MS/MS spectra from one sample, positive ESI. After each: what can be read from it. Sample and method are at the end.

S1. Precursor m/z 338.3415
> 149.1315: 10
> 153.1271: 4 [C10H17O+]
> 156.1375: 18 [C9H18NO+]
> 163.1482: 7 [C12H19+]
> 170.1534: 14 [C10H20NO+]
> 177.1648: 3
> 181.1579: 3 [C12H21O+]
> 184.1691: 8 [C11H22NO+]
> 198.1853: 6 [C12H24NO+]
> 212.1994: 5
> 226.2177: 5
> 240.2303: 5
> 254.2469: 6 [C16H32NO+ loss of C6H12]
> 261.2585: 3
> 268.2638: 4 [C17H34NO+ loss of C5H10]
> 282.2783: 3 [C18H36NO+ loss of C4H8]
> 296.2956: 8 [C19H38NO+ loss of C3H6]
> 296.3265: 3
> 303.3061: 4
> 321.3155: 4 [C22H41O+ loss of NH3]
> 336.3258: 3
> 338.3423: 100 [precursor]
A weak lead: FA 16:1 amide of hexylamine, C22H43NO, [M+H]+. tR 5.4 min.

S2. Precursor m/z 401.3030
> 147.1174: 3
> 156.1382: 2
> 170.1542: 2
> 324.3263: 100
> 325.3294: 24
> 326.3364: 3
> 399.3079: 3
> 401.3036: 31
Composition C24H42NaO3+; not identified further. Another ion of the same compound would help confirm this. Some main peaks are unassigned, so the spectrum may be mixed. tR 5.5 min.

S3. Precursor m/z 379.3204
> 145.0993: 5
> 147.1161: 17 [C11H15+]
> 149.1313: 15
> 151.1110: 20 [C10H15O+]
> 152.1139: 4
> 153.1267: 10 [C10H17O+]
> 161.1321: 11 [C12H17+]
> 163.1470: 6 [C12H19+]
> 165.1263: 16 [C11H17O+]
> 175.1482: 3
> 187.1461: 3
> 189.1627: 14 [C14H21+]
> 207.1745: 100 [C14H23O+]
> 208.1774: 18
> 235.1688: 6 [C15H23O2+]
> 263.1994: 4
> 277.2528: 12 [C19H33O+]
> 287.2366: 6
> 305.2475: 47 [C20H33O2+ loss of C4H10O]
> 306.2514: 6
> 323.2575: 3
> 377.3017: 9
Ion C24H43O3+, likely [M+H]+ of C24H42O3; structure open. tR 5.5 min.

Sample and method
MS platform: maXis
Preparation in this study: Chemically synthesized acyl ester mixtures; LC-MS/MS on Bruker maXis HD Q-ToF, Kinetex polar C18 column, water/acetonitrile with 0.1% formic acid gradient, positive mode.
Study design: Synthetic mixtures of acyl esters were made by esterification with fatty acids of different chain lengths and analysed by LC-MS/MS to create reference MS/MS spectra. These spectra support reverse metabolomics searches of public data. No biological comparison is designed.
Run details: material: synthetic acyl ester mixture with fatty acid C19:1; run type: standard; method: LC-MS/MS, maXis Q-ToF, positive mode
Data set: Synthetic mixtures of acyl esters
Tags: acyl esters, lipid
